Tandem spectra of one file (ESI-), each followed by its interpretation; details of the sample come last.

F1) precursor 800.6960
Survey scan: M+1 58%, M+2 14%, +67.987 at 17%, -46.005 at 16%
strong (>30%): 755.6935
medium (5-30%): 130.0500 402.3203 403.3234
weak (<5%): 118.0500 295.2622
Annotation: Best ion formula, uncertain: C47H94NO8-. Class: Sphingolipids. This scan alone may not settle the call. It comes off at 628 s. Energy setting: 35.
Fragment ions: 118.0500 C4H8NO3- | 130.0500 C5H8NO3- | 295.2622 C19H35O2- | 402.3203 C22H44NO5-

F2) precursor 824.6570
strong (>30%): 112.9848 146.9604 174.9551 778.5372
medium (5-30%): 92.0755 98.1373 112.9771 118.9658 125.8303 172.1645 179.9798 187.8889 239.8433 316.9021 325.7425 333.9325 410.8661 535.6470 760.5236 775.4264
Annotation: Composition C46H91NNaO9-; not identified further. Another ion of the same compound would help confirm this. Some main peaks are unassigned, so the spectrum may be mixed. The spectrum may be mixed. It comes off at 629 s. Energy setting: 35.

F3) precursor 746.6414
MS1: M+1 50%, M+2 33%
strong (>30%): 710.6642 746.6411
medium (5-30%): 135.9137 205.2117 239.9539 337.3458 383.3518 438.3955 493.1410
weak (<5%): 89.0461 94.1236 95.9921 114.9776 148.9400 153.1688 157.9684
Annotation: Losses from the precursor: HCl to 710.6642. Ranked ion formulas (unconfirmed): C44H89ClNO5- 0.23. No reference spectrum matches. It comes off at 630 s. Energy setting: 35.

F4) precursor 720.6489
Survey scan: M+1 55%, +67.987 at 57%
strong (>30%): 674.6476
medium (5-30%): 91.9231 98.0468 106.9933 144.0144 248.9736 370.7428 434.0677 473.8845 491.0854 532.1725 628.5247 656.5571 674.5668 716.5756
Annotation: A weak lead: Cer 44:2;O2, C44H85NO3, [M+HCOO]-. It comes off at 630 s. Energy setting: 35.
Fragment ions: 674.6476 C44H84NO3- loss of CH2O2

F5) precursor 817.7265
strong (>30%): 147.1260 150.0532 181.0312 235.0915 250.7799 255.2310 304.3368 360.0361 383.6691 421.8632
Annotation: Best ion formula, uncertain: C52H97O6-. This scan alone may not settle the call. Some main peaks are unassigned, so the spectrum may be mixed. The spectrum may be mixed. It comes off at 630 s. Energy setting: 35.

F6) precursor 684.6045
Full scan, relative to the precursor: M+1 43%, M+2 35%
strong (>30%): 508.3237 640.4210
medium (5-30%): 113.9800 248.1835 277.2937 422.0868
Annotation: Best ion formula, uncertain: C42H83ClNO3-. Another ion of the same compound would help confirm this. Some main peaks are unassigned, so the spectrum may be mixed. It comes off at 631 s. Energy setting: 35.

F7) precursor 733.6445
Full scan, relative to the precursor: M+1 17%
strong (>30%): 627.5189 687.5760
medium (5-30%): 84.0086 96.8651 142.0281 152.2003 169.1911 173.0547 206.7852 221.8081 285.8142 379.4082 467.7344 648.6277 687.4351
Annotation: No confident formula. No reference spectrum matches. It comes off at 632 s. Energy setting: 35.

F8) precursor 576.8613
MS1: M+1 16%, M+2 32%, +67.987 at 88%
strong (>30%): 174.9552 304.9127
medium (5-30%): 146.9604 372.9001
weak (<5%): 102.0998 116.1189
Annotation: Reads as inorganic or metal-containing ion. It comes off at 632 s. Energy setting: 35.

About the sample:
Species: Homo sapiens
MS platform: Obitrap ID-X Tribrid
Method: HILIC, negative ESI, metabolomics
Material: tibial bone
Decomposition stage: Skeletonised
Time: 834 days post-mortem
Clinical group: deceased body donor
Project: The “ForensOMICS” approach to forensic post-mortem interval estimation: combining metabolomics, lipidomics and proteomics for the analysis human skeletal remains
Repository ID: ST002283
